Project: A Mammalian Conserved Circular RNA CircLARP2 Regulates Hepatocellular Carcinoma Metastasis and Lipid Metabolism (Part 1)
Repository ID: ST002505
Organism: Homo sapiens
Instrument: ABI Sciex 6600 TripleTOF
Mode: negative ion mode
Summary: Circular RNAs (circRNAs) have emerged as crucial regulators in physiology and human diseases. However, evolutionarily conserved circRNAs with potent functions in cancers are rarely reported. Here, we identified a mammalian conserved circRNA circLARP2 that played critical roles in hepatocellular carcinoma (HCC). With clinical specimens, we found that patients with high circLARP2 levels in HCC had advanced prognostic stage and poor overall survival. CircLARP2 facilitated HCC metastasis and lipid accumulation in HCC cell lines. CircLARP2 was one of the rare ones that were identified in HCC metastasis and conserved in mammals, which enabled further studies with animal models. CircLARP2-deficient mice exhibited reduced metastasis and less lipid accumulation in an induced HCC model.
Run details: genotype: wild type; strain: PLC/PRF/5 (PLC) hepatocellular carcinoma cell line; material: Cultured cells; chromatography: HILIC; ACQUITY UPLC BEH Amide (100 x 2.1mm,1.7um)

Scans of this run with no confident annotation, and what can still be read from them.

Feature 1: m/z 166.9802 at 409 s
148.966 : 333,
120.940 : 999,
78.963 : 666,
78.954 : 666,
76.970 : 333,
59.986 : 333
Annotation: Reads as inorganic or metal-containing ion.

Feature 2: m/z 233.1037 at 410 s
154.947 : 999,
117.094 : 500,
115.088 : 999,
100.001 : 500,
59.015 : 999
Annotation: Best ion formula, uncertain: C10H17O6-. The spectrum may be mixed.

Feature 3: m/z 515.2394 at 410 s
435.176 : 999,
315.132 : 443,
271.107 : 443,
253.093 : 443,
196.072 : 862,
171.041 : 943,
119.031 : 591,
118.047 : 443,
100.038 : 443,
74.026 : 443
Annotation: Small ions: 74.026 C2H4NO2-. No confident formula. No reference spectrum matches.

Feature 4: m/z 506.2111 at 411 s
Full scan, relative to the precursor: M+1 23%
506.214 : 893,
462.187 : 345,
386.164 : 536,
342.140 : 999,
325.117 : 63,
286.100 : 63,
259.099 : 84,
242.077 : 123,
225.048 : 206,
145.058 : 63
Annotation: Candidate ion formulas, none certain: C28H32N3O4S- (93% of fragment height). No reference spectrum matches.

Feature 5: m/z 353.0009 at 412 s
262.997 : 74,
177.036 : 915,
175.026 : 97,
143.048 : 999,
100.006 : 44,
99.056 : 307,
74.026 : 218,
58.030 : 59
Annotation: Small ions: 74.026 C2H4NO2-, 58.030 C2H4NO-. No confident formula. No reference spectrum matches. The spectrum may be mixed.

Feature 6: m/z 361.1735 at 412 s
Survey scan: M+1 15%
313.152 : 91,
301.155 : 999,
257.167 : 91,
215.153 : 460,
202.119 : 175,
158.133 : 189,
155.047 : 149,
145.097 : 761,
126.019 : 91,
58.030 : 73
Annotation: Best ion formula, uncertain: C14H25N4O7-.
Fragment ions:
  58.030 C2H4NO-
  126.019 C5H4NO3-
  145.097 C6H13N2O2-
  155.047 C6H7N2O3-
  202.119 C8H16N3O3-
  313.152 C13H21N4O5- (CH4O2 lost)

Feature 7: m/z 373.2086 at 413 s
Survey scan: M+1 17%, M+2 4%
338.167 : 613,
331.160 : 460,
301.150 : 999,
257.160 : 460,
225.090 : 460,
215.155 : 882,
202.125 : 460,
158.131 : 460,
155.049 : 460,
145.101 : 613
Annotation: Mass differences fit C3H6 to 331.160. No confident formula. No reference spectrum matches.

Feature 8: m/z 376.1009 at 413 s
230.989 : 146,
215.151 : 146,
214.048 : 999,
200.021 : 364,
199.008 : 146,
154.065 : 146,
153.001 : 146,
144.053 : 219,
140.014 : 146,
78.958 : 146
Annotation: Likely formula C11H24NO11P ([M-H]-, ion C11H23NO11P-). This scan alone may not settle the call. The spectrum may be mixed.
Structure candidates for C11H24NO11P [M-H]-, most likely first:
  NCCOP(=O)(O)OCC(CO)OC1OC(CO)C(O)C(O)C1O (in silico): 0.08
  NCCOP(=O)(O)OCC(O)COC1OC(CO)C(O)C(O)C1O (in silico): 0.04
  venerose, NCCOP(=O)(O)OC1C(CO)OC(OCC(O)CO)C(O)C1O: 0.04
  something else: 0.84
Fragment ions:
  78.958 O3P-
  154.065 C11H8N-
  200.021 C7H6NO6-
  214.048 C5H13NO6P-
  230.989 C4H8O9P-

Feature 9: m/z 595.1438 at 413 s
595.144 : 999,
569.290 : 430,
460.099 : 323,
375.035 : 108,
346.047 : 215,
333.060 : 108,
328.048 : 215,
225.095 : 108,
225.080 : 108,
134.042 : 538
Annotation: Best ion formula, uncertain: C20H24N10O10P-. This scan alone may not settle the call.

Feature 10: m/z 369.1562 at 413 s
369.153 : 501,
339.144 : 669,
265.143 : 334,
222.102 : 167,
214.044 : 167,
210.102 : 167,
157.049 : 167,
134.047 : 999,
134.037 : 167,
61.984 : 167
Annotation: Mass differences fit CH2O to 339.144. Candidate ion formulas, none certain: C19H21N4O4- (86% of fragment height). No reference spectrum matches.

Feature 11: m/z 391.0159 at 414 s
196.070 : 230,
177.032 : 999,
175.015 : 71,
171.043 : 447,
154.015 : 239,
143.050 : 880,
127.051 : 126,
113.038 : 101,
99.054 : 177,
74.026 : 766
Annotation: Small ions: 154.015 C6H4NO4-, 127.051 C5H7N2O2-, 74.026 C2H4NO2-. No confident formula. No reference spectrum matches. The spectrum may be mixed.

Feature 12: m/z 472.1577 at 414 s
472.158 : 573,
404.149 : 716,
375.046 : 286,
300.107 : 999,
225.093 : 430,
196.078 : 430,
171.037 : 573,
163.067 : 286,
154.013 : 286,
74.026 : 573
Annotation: Small ions: 74.026 C2H4NO2-. No confident formula. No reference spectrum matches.

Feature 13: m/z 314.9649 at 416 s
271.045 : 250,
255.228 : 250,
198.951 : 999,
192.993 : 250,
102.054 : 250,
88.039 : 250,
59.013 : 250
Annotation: Small ions: 59.013 C2H3O2-. Candidate ion formulas, none certain: C10H9BrClN4O- (75% of fragment height). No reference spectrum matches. The spectrum may be mixed.

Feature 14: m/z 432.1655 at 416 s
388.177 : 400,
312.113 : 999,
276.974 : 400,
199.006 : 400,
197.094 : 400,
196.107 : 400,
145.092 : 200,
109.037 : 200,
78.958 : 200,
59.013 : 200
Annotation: Mass differences fit CO2 to 388.177. Small ions: 59.013 C2H3O2-. No confident formula. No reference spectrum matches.

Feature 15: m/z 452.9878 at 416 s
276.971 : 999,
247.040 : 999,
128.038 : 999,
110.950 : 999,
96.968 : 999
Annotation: Reads as inorganic or metal-containing ion.
